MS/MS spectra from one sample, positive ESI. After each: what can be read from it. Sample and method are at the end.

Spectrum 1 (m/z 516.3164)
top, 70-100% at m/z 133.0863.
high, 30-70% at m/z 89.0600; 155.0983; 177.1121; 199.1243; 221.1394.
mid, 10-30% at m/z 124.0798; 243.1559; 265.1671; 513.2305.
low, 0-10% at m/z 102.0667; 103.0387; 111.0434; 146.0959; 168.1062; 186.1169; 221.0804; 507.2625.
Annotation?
Tentative composition C26H46NO9+. This scan alone may not settle the call. Retention time: 201 s.

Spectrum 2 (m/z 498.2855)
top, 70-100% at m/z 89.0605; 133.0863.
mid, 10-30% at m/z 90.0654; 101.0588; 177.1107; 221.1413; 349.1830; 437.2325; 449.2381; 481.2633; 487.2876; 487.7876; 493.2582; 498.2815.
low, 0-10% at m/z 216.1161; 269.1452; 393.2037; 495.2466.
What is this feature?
Tentative composition C29H40NO6+. This scan alone may not settle the call. Retention time: 188 s.

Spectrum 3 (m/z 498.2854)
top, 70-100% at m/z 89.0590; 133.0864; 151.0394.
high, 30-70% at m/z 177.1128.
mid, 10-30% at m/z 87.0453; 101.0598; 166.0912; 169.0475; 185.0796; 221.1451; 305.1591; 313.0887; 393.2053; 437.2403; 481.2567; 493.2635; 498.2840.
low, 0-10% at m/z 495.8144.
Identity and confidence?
Neutral losses: NH3 to 481.2567. Tentative composition C29H40NO6+. This scan alone may not settle the call. Retention time: 190 s.

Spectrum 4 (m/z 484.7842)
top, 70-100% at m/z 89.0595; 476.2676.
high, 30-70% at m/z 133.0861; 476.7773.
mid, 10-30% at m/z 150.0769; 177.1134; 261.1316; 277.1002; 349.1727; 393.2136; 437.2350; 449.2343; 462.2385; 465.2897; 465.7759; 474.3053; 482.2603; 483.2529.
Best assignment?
Small ions: 133.0861 C6H13O3+, 89.0595 C4H9O2+. Commonly read as 133.0861 (polyethylene glycol unit), 89.0595 (polyethylene glycol unit), though other structures fit. No confident formula. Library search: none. Retention time: 185 s.

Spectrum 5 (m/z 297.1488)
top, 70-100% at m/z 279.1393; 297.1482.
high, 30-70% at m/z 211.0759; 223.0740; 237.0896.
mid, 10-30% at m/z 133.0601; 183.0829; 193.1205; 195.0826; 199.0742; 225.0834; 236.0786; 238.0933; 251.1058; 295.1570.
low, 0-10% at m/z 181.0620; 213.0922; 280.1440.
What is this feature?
Neutral losses: C2H6O to 251.1058. Fragment formulas: 237.0896 C16H13O2+, 223.0740 C15H11O2+. The ion is C19H21O3+. Retention time: 189 s.

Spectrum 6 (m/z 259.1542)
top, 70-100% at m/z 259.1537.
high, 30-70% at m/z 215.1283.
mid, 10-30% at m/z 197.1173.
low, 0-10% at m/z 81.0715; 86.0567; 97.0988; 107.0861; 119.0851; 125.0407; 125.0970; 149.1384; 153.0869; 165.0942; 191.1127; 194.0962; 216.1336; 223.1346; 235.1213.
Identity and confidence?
Tentative composition C13H23O5+. This scan alone may not settle the call. Retention time: 192 s.

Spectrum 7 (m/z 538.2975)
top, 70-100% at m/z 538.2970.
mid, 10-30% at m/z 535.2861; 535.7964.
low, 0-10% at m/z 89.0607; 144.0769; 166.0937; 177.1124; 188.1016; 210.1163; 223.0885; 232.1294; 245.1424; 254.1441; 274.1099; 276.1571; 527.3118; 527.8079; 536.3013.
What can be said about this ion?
Tentative composition C26H45NNaO9+. Another ion of the same compound would help confirm this. Retention time: 200 s.

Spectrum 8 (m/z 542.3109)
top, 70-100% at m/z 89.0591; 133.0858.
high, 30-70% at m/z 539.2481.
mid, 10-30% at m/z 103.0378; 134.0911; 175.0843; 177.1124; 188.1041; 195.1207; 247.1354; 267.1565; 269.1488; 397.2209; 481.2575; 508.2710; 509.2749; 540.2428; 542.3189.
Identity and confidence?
Small ions: 133.0858 C6H13O3+, 89.0591 C4H9O2+. Commonly read as 133.0858 (polyethylene glycol unit), 89.0591 (polyethylene glycol unit), though other structures fit. No confident formula. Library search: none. Retention time: 195 s.

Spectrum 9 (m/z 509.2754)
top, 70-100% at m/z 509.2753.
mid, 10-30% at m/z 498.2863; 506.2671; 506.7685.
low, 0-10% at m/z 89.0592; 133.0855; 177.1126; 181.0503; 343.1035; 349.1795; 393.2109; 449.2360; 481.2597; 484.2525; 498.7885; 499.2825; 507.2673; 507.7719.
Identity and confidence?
Small ions: 133.0855 C6H13O3+, 89.0592 C4H9O2+. Commonly read as 133.0855 (polyethylene glycol unit), 89.0592 (polyethylene glycol unit), though other structures fit. No confident formula. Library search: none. Retention time: 189 s.

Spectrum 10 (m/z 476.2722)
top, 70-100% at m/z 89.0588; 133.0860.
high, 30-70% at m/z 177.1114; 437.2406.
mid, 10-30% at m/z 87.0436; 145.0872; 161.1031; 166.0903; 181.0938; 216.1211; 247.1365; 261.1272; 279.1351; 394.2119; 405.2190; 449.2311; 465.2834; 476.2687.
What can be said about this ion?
Small ions: 133.0860 C6H13O3+, 89.0588 C4H9O2+, 87.0436 C4H7O2+. Commonly read as 133.0860 (polyethylene glycol unit), 89.0588 (polyethylene glycol unit), though other structures fit. No confident formula. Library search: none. Retention time: 185 s.

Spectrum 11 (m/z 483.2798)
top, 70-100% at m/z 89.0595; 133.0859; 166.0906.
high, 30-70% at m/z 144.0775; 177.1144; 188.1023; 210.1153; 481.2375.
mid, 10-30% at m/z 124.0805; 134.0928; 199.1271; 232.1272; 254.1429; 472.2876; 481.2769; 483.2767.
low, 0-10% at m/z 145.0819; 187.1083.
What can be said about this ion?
Tentative composition C22H43O11+. Another ion of the same compound would help confirm this. Some main peaks are unassigned, so the spectrum may be mixed. Retention time: 195 s.

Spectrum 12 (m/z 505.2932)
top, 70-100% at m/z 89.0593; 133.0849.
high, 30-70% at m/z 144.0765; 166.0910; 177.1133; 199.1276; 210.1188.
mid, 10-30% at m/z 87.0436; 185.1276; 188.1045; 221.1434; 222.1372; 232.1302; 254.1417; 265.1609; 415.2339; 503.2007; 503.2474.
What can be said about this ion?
Small ions: 144.0765 C5H10N3O2+, 89.0593 C4H9O2+, 87.0436 C4H7O2+. Commonly read as 89.0593 (polyethylene glycol unit), though other structures fit. No confident formula. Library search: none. Retention time: 198 s.

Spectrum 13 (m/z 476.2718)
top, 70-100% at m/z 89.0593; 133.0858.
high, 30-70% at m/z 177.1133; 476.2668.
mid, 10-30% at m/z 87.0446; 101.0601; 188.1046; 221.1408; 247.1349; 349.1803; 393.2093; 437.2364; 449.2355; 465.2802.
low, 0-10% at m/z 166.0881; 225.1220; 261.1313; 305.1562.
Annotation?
Small ions: 133.0858 C6H13O3+, 101.0601 C5H9O2+, 89.0593 C4H9O2+, 87.0446 C4H7O2+. Commonly read as 133.0858 (polyethylene glycol unit), 89.0593 (polyethylene glycol unit), though other structures fit. No confident formula. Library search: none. Retention time: 186 s.

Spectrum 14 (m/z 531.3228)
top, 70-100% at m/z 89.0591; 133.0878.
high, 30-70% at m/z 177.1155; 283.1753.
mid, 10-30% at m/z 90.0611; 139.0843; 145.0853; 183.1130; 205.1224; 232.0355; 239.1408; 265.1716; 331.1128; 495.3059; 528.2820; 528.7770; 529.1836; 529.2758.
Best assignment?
Small ions: 89.0591 C4H9O2+. Commonly read as 89.0591 (polyethylene glycol unit), though other structures fit. No confident formula. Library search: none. Retention time: 195 s.

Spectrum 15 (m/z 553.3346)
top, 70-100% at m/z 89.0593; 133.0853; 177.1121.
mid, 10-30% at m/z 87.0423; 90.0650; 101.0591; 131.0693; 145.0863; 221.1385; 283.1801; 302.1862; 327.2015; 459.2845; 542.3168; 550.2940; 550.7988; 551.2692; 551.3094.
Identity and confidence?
Small ions: 145.0863 C7H13O3+, 89.0593 C4H9O2+. Commonly read as 89.0593 (polyethylene glycol unit), though other structures fit. No confident formula. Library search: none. Retention time: 196 s.

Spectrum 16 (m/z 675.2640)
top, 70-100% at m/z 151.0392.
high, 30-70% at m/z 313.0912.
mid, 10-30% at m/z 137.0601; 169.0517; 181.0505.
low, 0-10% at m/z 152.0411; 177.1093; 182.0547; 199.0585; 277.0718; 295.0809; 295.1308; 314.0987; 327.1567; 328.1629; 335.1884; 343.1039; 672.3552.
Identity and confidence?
Tentative composition C34H43O14+. This scan alone may not settle the call. Retention time: 202 s.
Chance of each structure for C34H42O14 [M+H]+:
COc1cc(CC(CO)C(CO)Cc2ccc(OC3OC(COC(=O)c4ccc(O)c(OC)c4)C(O)C(O)C3O)c(OC)c2)ccc1O: 0.15
other: 0.85

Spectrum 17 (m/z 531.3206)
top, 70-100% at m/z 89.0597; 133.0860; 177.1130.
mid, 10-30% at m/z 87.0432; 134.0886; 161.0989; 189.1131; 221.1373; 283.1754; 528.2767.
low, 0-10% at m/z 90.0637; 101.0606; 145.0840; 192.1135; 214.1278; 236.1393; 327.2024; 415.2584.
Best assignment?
Small ions: 133.0860 C6H13O3+, 89.0597 C4H9O2+, 87.0432 C4H7O2+. Commonly read as 133.0860 (polyethylene glycol unit), 89.0597 (polyethylene glycol unit), though other structures fit. No confident formula. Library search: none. Retention time: 194 s.

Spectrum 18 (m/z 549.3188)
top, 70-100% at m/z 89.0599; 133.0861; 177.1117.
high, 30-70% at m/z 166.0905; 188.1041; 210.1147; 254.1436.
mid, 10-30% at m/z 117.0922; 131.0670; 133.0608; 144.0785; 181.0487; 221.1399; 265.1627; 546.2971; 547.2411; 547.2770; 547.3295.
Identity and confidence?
Small ions: 133.0861 C6H13O3+, 89.0599 C4H9O2+. Commonly read as 133.0861 (polyethylene glycol unit), 89.0599 (polyethylene glycol unit), though other structures fit. No confident formula. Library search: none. Retention time: 203 s.

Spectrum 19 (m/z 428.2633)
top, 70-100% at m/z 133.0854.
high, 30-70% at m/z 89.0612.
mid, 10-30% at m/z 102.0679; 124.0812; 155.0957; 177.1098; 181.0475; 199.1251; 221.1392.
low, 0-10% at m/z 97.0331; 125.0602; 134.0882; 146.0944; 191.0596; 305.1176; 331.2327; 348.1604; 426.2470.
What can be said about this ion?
Tentative composition C22H38NO7+. This scan alone may not settle the call. Retention time: 191 s.

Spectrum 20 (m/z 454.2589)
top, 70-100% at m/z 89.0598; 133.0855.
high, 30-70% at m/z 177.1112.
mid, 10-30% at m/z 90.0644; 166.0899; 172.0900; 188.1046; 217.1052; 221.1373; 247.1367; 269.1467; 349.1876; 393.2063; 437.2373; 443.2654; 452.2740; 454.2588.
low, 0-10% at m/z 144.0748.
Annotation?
Small ions: 89.0598 C4H9O2+. Commonly read as 89.0598 (polyethylene glycol unit), though other structures fit. No confident formula. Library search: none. Retention time: 184 s.

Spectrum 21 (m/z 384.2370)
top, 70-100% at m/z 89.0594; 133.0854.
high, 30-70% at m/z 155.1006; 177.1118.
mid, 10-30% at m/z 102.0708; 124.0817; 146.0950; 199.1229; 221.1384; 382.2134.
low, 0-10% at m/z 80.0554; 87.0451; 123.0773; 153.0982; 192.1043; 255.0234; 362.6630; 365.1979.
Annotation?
Tentative composition C20H34NO6+. This scan alone may not settle the call. Retention time: 185 s.

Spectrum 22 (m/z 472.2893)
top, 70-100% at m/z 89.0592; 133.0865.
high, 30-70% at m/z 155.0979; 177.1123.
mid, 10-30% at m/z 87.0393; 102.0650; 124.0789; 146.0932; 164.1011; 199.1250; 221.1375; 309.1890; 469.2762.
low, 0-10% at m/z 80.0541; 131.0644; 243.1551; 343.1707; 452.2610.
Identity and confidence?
Tentative composition C24H42NO8+. This scan alone may not settle the call. Retention time: 196 s.

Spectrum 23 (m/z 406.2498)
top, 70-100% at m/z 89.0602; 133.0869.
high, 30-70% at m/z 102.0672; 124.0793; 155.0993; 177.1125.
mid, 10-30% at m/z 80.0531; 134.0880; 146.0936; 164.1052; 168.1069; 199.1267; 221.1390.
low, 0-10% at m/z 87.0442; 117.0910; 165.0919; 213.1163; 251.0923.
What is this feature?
Small ions: 117.0910 C6H13O2+, 89.0602 C4H9O2+, 87.0442 C4H7O2+. Commonly read as 89.0602 (polyethylene glycol unit), though other structures fit. No confident formula. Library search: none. Retention time: 187 s.

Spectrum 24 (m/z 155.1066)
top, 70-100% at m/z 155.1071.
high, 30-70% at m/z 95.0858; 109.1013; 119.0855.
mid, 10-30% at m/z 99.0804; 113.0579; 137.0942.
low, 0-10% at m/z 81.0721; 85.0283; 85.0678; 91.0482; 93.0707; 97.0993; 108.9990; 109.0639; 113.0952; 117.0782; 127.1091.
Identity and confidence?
Neutral losses: 2 H2O to 119.0855, CH2O2 to 109.1013, C2H6O to 109.0639, C2H4O2 to 95.0858. Fragments: 109.1013 C8H13+, 95.0858 C7H11+. Ion C9H15O2+, likely [M+H]+ of C9H14O2; structure open. Retention time: 202 s.
Chance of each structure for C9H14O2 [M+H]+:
5-pent-1-enyloxolan-2-one, CCCC=CC1CCC(=O)O1: 0.14
5-(3-methylbut-1-enyl)oxolan-2-one, CC(C)C=CC1CCC(=O)O1: 0.04
other: 0.82

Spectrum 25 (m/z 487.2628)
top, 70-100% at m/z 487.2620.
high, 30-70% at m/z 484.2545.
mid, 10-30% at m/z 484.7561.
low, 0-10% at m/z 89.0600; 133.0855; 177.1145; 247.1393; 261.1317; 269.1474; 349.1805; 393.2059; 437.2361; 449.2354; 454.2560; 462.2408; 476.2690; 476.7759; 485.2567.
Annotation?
Small ions: 133.0855 C6H13O3+, 89.0600 C4H9O2+. Commonly read as 133.0855 (polyethylene glycol unit), 89.0600 (polyethylene glycol unit), though other structures fit. No confident formula. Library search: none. Retention time: 186 s.
